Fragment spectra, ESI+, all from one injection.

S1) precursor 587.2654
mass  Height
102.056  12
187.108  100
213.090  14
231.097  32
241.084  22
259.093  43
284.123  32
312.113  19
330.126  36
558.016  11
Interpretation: Ion C24H39N6O11+, likely [M+H]+ of C24H38N6O11; structure open. Class: Polypeptides. RT = 43 s.
Candidates for C24H38N6O11 [M+H]+, with the chance of each: CC(NC(=O)C1CCCN1C(=O)C(C)NC(=O)C(C)NC(=O)C(CCC(=O)O)NC(=O)C(N)CCC(=O)O)C(=O)O (in silico) (20%); not listed (80%)

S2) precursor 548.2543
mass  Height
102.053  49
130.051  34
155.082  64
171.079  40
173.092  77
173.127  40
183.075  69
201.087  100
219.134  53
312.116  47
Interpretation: Ion C22H38N5O11+, likely [M+H]+ of C22H37N5O11; structure open. Class: Polypeptides. This scan alone may not settle the call. RT = 101 s

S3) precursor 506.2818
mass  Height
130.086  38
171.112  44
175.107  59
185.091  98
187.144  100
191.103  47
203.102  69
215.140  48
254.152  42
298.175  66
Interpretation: By mass alone: 130.086 C6H12NO2+. RT = 102 s

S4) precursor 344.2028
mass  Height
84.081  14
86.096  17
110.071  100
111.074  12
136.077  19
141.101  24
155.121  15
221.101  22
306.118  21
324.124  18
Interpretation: By mass alone: 110.071 C5H8N3+, 86.096 C5H12N+, 84.081 C5H10N+. Commonly read as 110.071 (histidine immonium), 86.096 (leucine or isoleucine immonium), though other structures fit. RT = 104 s

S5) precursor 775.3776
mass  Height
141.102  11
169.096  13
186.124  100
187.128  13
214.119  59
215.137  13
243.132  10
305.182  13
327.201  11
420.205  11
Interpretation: By mass alone: 141.102 C7H13N2O+. RT = 115 s

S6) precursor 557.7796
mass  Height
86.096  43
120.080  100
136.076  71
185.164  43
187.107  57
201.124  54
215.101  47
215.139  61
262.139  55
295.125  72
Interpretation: By mass alone: 136.076 C8H10NO+, 120.080 C8H10N+, 86.096 C5H12N+. Commonly read as 136.076 (tyrosine immonium), 120.080 (phenylalanine immonium), 86.096 (leucine or isoleucine immonium), though other structures fit. RT = 116 s

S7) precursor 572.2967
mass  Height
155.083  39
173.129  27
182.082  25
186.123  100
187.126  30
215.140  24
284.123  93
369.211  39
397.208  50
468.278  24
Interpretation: Unknown. RT = 123 s

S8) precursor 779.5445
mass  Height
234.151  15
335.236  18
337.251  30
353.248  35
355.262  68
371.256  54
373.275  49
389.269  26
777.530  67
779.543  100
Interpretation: No annotation. RT = 160 s

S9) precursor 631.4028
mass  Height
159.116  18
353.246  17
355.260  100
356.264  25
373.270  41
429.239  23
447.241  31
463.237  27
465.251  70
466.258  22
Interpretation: No confident match or formula. RT = 160 s

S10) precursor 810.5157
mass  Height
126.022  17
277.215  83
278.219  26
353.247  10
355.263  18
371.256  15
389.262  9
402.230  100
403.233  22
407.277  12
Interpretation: Unassigned. RT = 162 s

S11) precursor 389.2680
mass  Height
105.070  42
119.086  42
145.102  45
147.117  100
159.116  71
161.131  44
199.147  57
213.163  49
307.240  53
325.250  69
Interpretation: [M+H]+ of C24H36O4; best candidate, uncertain: 3,12-Diketocholanic acid, CC(CCC(=O)O)C1CCC2C3CCC4CC(=O)CCC4(C)C3CC(=O)C12C. Class: Steroids and steroid derivatives. RT = 184 s.
Candidates for C24H36O4 [M+H]+, with the chance of each: 3,12-Diketocholanic acid, CC(CCC(=O)O)C1CCC2C3CCC4CC(=O)CCC4(C)C3CC(=O)C12C (65%); 7,12-Dioxo-5beta-cholan-24-oic acid, CC(CCC(=O)O)C1CCC2C3C(=O)CC4CCCCC4(C)C3CC(=O)C12C (3%); not listed (32%)

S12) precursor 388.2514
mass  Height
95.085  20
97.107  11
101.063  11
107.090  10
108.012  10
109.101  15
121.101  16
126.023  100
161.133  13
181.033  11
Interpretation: The ion is C20H38NO4S+. RT = 202 s

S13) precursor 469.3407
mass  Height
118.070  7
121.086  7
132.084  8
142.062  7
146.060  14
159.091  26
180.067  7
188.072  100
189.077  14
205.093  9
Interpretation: The ion is C29H45N2O3+. This scan alone may not settle the call. RT = 353 s

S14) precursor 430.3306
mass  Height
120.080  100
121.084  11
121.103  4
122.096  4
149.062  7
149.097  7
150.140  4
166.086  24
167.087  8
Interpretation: The ion is C27H44NO3+. This scan alone may not settle the call. RT = 369 s

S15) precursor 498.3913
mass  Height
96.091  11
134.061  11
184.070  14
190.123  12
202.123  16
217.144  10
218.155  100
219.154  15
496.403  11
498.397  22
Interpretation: Unknown. RT = 414 s

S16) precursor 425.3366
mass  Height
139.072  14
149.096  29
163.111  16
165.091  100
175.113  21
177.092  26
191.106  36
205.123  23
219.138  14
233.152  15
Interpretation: By mass alone: 149.096 C10H13O+. Candidate ion formulas, none certain: C24H45N2O4+ (64% of fragment height). If right, neutral C24H44N2O4, [M+H]+. RT = 461 s

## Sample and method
Organism: Mus musculus
Instrument: impact
Material: feces
Genotype: ApoE knockout
Title: ApoE-Knockout Mice Hypoxia Antibiotics
Keywords: Fecal, Mouse, Hypoxia
Repository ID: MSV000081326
